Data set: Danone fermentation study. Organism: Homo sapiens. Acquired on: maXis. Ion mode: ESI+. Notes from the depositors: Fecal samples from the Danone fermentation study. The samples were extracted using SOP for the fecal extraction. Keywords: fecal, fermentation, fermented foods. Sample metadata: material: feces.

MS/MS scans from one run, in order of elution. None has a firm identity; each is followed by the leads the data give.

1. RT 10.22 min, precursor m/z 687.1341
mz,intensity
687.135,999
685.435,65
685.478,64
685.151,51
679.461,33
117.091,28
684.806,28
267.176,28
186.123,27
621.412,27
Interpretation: Fragments with one fitting formula: 117.091 C6H13O2+.

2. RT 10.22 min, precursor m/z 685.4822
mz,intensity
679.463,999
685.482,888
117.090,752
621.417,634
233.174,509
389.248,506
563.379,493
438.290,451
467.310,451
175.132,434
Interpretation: Not annotated.

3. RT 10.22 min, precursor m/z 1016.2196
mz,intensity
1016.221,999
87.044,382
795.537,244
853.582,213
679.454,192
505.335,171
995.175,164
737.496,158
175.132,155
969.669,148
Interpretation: Fragments with one fitting formula: 87.044 C4H7O2+.

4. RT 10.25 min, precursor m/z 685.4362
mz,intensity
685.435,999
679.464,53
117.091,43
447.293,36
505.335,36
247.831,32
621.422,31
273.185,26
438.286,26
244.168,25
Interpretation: Ion formula probably C42H63NaO4P+. Another ion of the same compound would help confirm this.

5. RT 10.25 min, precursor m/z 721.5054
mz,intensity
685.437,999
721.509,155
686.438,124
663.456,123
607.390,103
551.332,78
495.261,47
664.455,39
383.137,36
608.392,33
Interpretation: Ion formula probably C44H70N2O4P+. Another ion of the same compound would help confirm this. Some main peaks are unassigned, so the spectrum may be mixed.

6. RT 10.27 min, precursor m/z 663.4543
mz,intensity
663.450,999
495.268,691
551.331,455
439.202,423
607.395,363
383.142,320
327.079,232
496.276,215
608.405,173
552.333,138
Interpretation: Ion formula C42H64O4P+; adduct and structure open. This scan alone may not settle the call.

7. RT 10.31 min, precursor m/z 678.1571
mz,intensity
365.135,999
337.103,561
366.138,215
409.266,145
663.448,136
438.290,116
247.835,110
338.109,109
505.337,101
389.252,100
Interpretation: Unassigned.

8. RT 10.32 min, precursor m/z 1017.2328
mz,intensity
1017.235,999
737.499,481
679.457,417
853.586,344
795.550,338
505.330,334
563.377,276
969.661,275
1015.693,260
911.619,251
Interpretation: No annotation.
